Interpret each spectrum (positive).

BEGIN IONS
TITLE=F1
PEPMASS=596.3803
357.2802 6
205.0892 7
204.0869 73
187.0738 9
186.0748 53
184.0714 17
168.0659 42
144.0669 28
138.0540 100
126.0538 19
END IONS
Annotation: Fragments: 204.0869 C8H14NO5+, 186.0748 C8H12NO4+, 138.0540 C7H8NO2+. Tentatively CC(=O)NC1C(OC2CC3C4CCC(C(C)CCC(=O)O)C4(C)CCC3C3(C)CCC(O)CC23)OC(CO)C(O)C1O or a related isomer (C32H53NO9, [M+H]+). Likely class: Steroids and steroid derivatives. Elutes at 4.4 min.
Possible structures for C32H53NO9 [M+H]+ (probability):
CC(=O)NC1C(OC2CC3C4CCC(C(C)CCC(=O)O)C4(C)CCC3C3(C)CCC(O)CC23)OC(CO)C(O)C1O (0.11)
CC(=O)NC1C(OC2CCC3(C)C(C2)CC(O)C2C3CCC3(C)C(C(C)CCC(=O)O)CCC23)OC(CO)C(O)C1O (0.08)
CC(=O)NC1C(OC2CC3CC(O)CCC3(C)C3CCC4(C)C(C(C)CCC(=O)O)CCC4C23)OC(CO)C(O)C1O (0.05)
CC(=O)NC1C(OC2CCC3(C)C(CCC4C3CC(O)C3(C)C(C(C)CCC(=O)O)CCC43)C2)OC(CO)C(O)C1O (0.05)
CC(=O)NC1C(OC2CCC3(C)C(C2)C(O)CC2C4CCC(C(C)CCC(=O)O)C4(C)CCC23)OC(CO)C(O)C1O (0.04)
not listed (0.67)

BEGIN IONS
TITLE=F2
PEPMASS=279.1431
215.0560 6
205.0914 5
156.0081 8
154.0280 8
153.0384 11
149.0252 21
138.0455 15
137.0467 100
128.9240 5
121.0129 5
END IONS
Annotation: Formula candidates: C13H19N4O3+ (score 0.09, explains 50%). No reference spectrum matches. Elutes at 3.6 min.

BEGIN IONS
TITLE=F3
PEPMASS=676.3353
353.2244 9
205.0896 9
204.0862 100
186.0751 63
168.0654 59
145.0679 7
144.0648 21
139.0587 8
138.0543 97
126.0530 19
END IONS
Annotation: Fragment formulas: 204.0862 C8H14NO5+, 138.0543 C7H8NO2+. Best ion formula, uncertain: C32H54NO12S+. Likely class: Steroids and steroid derivatives. Elutes at 4.4 min.

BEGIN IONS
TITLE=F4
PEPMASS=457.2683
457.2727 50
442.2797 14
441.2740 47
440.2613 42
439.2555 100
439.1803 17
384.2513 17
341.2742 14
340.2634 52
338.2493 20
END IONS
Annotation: Fragments: 439.2555 C26H35N2O4+, 384.2513 C24H34NO3+, 340.2634 C23H34NO+, 338.2493 C23H32NO+. Best ion formula, uncertain: C26H37N2O5+. Elutes at 3.3 min.

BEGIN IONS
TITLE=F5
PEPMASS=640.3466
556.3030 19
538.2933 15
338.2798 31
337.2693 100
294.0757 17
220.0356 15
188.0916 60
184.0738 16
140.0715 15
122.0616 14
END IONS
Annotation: Main product ions: 556.3030 C28H47NO8P+, 338.2798 C17H41NO3P+, 294.0757 C17H12NO4+, 188.0916 C8H14NO4+. Likely formula C29H54NO12P ([M+H]+, ion C29H55NO12P+). Likely class: Glycerophospholipids. Elutes at 5.6 min.
Possible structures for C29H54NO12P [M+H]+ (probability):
CCCCCC=CCC=CCCCCCCCC(=O)OCC(O)COP(=O)(O)OCCNCC1(O)OCC(O)C(O)C1O (0.44)
CCCCCC=CCC=CCCCCCCCC(=O)OC(CO)COP(=O)(O)OCCNCC1(O)OCC(O)C(O)C1O (0.27)
Hexosyl LPE 18:2, CCCCCC=CCC=CCCCCCCCC(=O)OC(CO)COP(=O)(O)OCCNC1OC(CO)C(O)C(O)C1O (0.06)
not listed (0.23)

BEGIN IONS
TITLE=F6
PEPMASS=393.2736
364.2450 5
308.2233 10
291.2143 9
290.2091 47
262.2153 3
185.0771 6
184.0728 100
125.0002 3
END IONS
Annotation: Formula candidates: C22H37N2O4+ (score 0.59, explains 68%). If right, neutral C22H36N2O4, [M+H]+. If C22H37N2O4+: fragment formulas: 364.2450 C21H34NO4+, 290.2091 C18H28NO2+. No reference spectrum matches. Elutes at 6.2 min.

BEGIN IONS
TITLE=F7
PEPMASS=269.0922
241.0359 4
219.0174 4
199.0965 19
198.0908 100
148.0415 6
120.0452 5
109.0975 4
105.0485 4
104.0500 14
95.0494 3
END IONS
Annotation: Tentatively 5-(4-Hydroxyphenyl)-5-phenylhydantoin, O=C1NC(=O)C(c2ccccc2)(c2ccc(O)cc2)N1 or a related isomer (C15H12N2O3, [M+H]+). A better scan would help confirm this. Elutes at 3.5 min.
Possible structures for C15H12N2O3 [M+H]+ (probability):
5-(4-Hydroxyphenyl)-5-phenylhydantoin, O=C1NC(=O)C(c2ccccc2)(c2ccc(O)cc2)N1 (0.26)
3'-HPPH, O=C1NC(=O)C(c2ccccc2)(c2cccc(O)c2)N1 (0.25)
5-(2-hydroxyphenyl)-5-phenylimidazolidine-2,4-dione, O=C1NC(=O)C(c2ccccc2)(c2ccccc2O)N1 (0.05)
not listed (0.44)

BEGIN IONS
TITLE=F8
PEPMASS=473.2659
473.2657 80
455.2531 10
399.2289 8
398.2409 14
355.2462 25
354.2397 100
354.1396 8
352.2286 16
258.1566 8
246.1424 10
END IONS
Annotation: Formula candidates: C23H41N2O6S+ (score 0.29, explains 89%). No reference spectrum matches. Elutes at 3.1 min.

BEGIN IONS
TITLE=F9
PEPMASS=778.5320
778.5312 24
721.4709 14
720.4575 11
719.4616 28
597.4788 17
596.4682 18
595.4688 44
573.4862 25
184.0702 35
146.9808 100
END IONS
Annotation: Mass differences fit C3H9N to 719.4616. Peaks explained: 719.4616 C39H69NaO8P+, 146.9808 C2H5NaO4P+. Best ion formula, uncertain: C42H78NNaO8P+. Likely class: Glycerophospholipids. Elutes at 12.2 min.

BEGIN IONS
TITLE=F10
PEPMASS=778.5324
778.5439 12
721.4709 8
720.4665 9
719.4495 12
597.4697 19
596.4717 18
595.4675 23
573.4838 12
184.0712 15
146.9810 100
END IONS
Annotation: Peaks explained: 721.4709 C39H71NaO8P+, 146.9810 C2H5NaO4P+. Likely formula C42H78NO8P ([M+Na]+, ion C42H78NNaO8P+). Likely class: Glycerophospholipids. Elutes at 11.4 min.

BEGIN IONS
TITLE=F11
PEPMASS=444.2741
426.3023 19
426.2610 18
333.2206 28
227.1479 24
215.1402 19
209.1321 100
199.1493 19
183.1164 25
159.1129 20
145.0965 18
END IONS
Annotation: Main product ions: 426.2610 C26H36NO4+, 333.2206 C24H29O+, 209.1321 C16H17+, 183.1164 C14H15+. Best ion formula, uncertain: C26H38NO5+. Elutes at 4.7 min.

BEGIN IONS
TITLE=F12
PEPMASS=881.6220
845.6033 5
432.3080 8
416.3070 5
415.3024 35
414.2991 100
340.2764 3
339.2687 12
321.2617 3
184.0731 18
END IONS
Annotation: Main product ions: 845.6033 C52H81N2O7+, 432.3080 C26H42NO4+, 414.2991 C26H40NO3+, 339.2687 C24H35O+. Likely formula C52H84N2O9 ([M+H]+, ion C52H85N2O9+). Elutes at 7.0 min.
Possible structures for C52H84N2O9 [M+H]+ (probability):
CC(CCC(=O)NCC(=O)OC1CCC2(C)C(C1)CC(O)C1C2CCC2(C)C(C(C)CCC(=O)NCC(=O)O)CCC12)C1CCC2C3C(O)CC4CC(O)CCC4(C)C3CCC12C (0.60)
CC(CCC(=O)NCC(=O)O)C1CCC2C3C(O)CC4CC(OC(=O)CNC(=O)CCC(C)C5CCC6C7CCC8CC(O)CCC8(C)C7CC(O)C56C)CCC4(C)C3CCC12C (0.10)
CC(CCC(=O)NCC(=O)OC1CCC2(C)C(CCC3C2CC(O)C2(C)C(C(C)CCC(=O)NCC(=O)O)CCC32)C1)C1CCC2C3CCC4CC(O)CCC4(C)C3CC(O)C12C (0.03)
not listed (0.27)

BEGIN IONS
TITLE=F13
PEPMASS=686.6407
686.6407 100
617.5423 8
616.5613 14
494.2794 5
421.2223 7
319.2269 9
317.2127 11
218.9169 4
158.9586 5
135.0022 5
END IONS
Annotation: Formula candidates: C45H84NO3+ (score 0.13, explains 30%). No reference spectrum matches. Elutes at 10.7 min.

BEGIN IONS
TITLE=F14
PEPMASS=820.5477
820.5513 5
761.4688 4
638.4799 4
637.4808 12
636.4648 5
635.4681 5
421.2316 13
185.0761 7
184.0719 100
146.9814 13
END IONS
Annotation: Best ion formula, uncertain: C44H80NNaO9P+. A better scan would help confirm this. Elutes at 7.8 min.

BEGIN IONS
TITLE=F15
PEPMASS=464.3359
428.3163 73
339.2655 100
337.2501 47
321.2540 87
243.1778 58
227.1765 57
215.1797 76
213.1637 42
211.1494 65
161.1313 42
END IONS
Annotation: Mass differences fit 2 H2O to 428.3163. Composition C27H46NO5+; not identified further. A better scan would help confirm this. Elutes at 5.5 min.

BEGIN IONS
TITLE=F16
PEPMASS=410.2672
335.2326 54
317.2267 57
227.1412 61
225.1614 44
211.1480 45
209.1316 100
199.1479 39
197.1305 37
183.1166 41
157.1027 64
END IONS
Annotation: Best ion formula, uncertain: C26H36NO3+. May be an in-source fragment. Elutes at 4.5 min.

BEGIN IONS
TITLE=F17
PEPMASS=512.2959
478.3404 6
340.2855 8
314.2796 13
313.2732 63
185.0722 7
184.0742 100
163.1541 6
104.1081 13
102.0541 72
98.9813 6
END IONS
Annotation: Low-mass fragments fit 163.1541 C6H19N4O+, 102.0541 C4H8NO2+. Formula candidates: C23H47NO9P+ (score 0.33, explains 75%). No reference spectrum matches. Elutes at 6.0 min.

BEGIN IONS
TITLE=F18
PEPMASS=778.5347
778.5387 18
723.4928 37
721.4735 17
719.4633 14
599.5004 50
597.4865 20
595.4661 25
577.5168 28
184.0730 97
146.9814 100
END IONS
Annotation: Mass differences fit C3H9N to 719.4633. Best ion formula, uncertain: C42H78NNaO8P+. Likely class: Glycerophospholipids. Elutes at 7.5 min.

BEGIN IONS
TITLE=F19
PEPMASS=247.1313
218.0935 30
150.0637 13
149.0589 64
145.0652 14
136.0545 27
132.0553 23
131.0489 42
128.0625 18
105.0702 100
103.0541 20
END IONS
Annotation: Assigned ions: 149.0589 C9H9O2+, 131.0489 C9H7O+, 105.0702 C8H9+, 103.0541 C8H7+. Likely formula C15H18O3 ([M+H]+, ion C15H19O3+). Elutes at 3.9 min.

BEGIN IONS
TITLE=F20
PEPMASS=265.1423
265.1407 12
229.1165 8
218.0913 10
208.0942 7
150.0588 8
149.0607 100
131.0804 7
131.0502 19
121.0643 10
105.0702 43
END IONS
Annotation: Best ion formula, uncertain: C15H21O4+. This ion alone may not settle the call. Elutes at 3.9 min.

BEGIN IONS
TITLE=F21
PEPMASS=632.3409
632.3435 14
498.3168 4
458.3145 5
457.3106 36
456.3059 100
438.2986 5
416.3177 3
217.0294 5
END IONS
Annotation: Tentatively CC(CCC(=O)NCC(=O)O)C1CCC2C3CCC4CC(OC5OC(C(=O)O)C(O)C(O)C5O)CCC4(C)C3CCC12C or a related isomer (C32H51NO10, [M+Na]+). Likely class: Steroids and steroid derivatives. Elutes at 4.9 min.
Possible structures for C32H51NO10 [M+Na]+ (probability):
CC(CCC(=O)NCC(=O)O)C1CCC2C3CCC4CC(OC5OC(C(=O)O)C(O)C(O)C5O)CCC4(C)C3CCC12C (0.40)
not listed (0.60)

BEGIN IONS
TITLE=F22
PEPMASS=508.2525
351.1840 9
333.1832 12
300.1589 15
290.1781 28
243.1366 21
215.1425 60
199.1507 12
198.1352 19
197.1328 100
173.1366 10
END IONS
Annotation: No confident formula. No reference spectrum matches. Elutes at 3.7 min.

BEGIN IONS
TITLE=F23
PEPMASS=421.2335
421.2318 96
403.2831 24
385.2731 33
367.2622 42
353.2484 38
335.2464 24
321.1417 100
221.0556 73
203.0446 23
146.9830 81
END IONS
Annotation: Main product ions: 321.1417 C12H27NaO6P+, 146.9830 C4H4O4P+. [M+Na]+ of C18H39O7P; best candidate, uncertain: Tri(butoxyethyl)phosphate, CCCCOCCOP(=O)(OCCOCCCC)OCCOCCCC. Elutes at 5.4 min.

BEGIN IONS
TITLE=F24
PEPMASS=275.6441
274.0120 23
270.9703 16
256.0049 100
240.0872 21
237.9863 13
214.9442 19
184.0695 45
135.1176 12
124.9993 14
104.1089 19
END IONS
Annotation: No confident formula. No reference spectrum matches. Elutes at 5.6 min.

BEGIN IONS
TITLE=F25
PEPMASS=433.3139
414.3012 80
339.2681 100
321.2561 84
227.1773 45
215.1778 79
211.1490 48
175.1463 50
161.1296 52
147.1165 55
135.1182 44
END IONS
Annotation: Low-mass fragments fit 147.1165 C11H15+. No confident formula. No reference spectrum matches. Elutes at 5.3 min.

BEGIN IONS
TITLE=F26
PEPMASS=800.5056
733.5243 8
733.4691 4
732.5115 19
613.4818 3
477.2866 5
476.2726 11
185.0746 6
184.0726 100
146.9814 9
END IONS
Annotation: Tentatively the lipid PC 34:5;O3 (C42H74NO11P, [M+H]+). Elutes at 9.0 min.

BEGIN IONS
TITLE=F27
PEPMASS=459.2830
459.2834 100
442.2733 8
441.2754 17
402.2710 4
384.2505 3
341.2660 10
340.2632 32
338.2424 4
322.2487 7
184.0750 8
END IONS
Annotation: Mass differences fit H2O to 441.2754, C2H5NO2 to 384.2505. Formula candidates: C26H39N2O5+ (score 0.67, explains 75%). If right, neutral C26H38N2O5, [M+H]+. If C26H39N2O5+: main product ions: 441.2754 C26H37N2O4+, 384.2505 C24H34NO3+, 340.2632 C23H34NO+. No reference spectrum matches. Elutes at 3.2 min.

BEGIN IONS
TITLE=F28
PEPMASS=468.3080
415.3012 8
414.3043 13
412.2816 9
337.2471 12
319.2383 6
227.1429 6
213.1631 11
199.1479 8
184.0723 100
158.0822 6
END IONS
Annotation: Peaks explained: 412.2816 C19H43NO6P+, 337.2471 C17H38O4P+, 213.1631 C16H21+, 199.1479 C15H19+. Best ion formula, uncertain: C22H47NO7P+. Likely class: Glycerophospholipids. Elutes at 5.3 min.

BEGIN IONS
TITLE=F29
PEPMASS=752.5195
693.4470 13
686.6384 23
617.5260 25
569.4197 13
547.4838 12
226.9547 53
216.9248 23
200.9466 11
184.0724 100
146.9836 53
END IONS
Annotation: Mass differences fit C3H9N to 693.4470. Assigned ions: 693.4470 C39H66O8P+, 146.9836 C4H4O4P+. Likely the lipid PC 34:5 (C42H74NO8P, [M+H]+). Elutes at 10.5 min.

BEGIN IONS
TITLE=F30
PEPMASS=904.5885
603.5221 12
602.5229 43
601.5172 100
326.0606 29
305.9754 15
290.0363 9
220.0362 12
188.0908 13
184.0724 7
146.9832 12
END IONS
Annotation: Assigned ions: 601.5172 C39H69O4+, 188.0908 C8H14NO4+. Likely formula C47H86NO13P ([M+H]+, ion C47H87NO13P+). Likely class: Glycerophospholipids. Elutes at 8.8 min.
Possible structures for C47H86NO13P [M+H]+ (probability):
CCCCCC=CCC=CCCCCCCCC(=O)OC(COC(=O)CCCCCCCC=CCCCCCCCC)COP(=O)(O)OCCNCC1(O)OCC(O)C(O)C1O (in silico) (0.10)
not listed (0.90)

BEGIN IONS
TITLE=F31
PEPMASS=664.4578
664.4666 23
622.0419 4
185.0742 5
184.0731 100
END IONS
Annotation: Likely formula C34H66NO9P ([M+H]+, ion C34H67NO9P+). Likely class: Glycerophospholipids. Elutes at 6.8 min.

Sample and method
Source given for the study: animalia
Instrument: maXis
Preparation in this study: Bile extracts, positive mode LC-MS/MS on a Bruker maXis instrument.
Material: bile
Method: positive mode LC-MS/MS, maXis
Data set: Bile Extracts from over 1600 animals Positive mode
Tags: Bile Acids, Animals, Bile Salts
